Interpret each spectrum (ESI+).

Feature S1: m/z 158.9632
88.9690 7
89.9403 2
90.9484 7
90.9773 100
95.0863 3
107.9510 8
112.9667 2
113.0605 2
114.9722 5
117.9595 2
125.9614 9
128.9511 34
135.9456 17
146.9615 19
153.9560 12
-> Likely inorganic or metal-containing ion. tR 86 s.

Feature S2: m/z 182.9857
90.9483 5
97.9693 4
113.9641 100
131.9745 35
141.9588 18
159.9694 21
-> Likely inorganic or metal-containing ion. tR 88 s.

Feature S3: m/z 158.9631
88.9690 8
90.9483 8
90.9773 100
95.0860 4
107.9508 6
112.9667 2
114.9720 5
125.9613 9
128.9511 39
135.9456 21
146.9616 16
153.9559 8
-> Likely inorganic or metal-containing ion. tR 92 s.

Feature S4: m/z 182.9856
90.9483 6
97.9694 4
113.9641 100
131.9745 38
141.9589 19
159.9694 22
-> Likely inorganic or metal-containing ion. tR 93 s.

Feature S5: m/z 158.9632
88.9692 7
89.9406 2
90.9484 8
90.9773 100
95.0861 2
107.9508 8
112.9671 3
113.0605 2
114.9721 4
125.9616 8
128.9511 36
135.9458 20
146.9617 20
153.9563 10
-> Likely inorganic or metal-containing ion. tR 97 s.

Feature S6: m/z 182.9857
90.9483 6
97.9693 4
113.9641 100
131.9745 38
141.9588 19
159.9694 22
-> Likely inorganic or metal-containing ion. tR 99 s.

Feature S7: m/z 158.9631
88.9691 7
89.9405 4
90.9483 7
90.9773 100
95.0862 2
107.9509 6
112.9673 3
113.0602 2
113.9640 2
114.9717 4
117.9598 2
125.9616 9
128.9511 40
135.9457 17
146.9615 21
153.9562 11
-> Likely inorganic or metal-containing ion. tR 102 s.

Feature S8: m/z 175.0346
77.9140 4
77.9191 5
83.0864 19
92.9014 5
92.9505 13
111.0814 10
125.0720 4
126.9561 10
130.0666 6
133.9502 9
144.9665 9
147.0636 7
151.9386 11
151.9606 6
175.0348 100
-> Likely inorganic or metal-containing ion. This scan alone may not settle the call. tR 103 s.

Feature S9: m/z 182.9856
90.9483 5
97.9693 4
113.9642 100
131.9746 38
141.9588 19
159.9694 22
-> Likely inorganic or metal-containing ion. tR 104 s.

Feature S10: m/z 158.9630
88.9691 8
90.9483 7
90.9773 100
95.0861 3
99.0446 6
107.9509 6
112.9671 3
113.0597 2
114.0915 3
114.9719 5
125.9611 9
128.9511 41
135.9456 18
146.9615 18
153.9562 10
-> Likely inorganic or metal-containing ion. tR 107 s.

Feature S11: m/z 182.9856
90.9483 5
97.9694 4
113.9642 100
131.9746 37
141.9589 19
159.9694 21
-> Likely inorganic or metal-containing ion. tR 109 s.

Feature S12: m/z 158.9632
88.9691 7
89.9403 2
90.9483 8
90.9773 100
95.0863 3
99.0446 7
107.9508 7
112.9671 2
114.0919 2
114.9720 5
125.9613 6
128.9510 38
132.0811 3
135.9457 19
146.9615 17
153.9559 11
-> Likely inorganic or metal-containing ion. tR 113 s.

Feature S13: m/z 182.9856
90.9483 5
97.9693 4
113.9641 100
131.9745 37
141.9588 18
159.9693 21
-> Likely inorganic or metal-containing ion. tR 114 s.

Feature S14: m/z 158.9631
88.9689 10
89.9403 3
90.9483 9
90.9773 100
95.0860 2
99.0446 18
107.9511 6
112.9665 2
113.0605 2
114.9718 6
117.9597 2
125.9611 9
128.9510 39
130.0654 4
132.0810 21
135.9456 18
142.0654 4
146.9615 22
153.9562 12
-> Likely inorganic or metal-containing ion. tR 123 s.

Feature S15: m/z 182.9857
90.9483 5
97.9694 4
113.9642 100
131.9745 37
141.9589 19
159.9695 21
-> Likely inorganic or metal-containing ion. tR 127 s.

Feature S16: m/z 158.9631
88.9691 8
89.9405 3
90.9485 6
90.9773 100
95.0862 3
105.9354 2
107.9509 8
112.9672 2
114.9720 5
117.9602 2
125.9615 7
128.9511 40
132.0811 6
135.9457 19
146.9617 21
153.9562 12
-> Likely inorganic or metal-containing ion. tR 128 s.

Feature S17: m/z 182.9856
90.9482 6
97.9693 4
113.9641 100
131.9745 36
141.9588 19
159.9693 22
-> Likely inorganic or metal-containing ion. tR 132 s.

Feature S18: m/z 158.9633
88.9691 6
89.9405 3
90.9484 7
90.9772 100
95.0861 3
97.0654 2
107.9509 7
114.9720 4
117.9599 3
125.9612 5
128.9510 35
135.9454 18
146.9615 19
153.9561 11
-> Likely inorganic or metal-containing ion. tR 133 s.

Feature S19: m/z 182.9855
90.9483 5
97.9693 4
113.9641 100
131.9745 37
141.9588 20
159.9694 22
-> Likely inorganic or metal-containing ion. tR 137 s.

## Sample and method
Sample origin: Mus musculus
MS platform: Q Exactive
Preparation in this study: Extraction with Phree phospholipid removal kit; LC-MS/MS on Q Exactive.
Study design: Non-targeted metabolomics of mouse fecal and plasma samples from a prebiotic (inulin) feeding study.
Extract: Phree phospholipid removal kit
Material: plasma
Treatment: inulin prebiotic
Title: Plasma and Fecal Samples
Tags: metabolomics, plasma
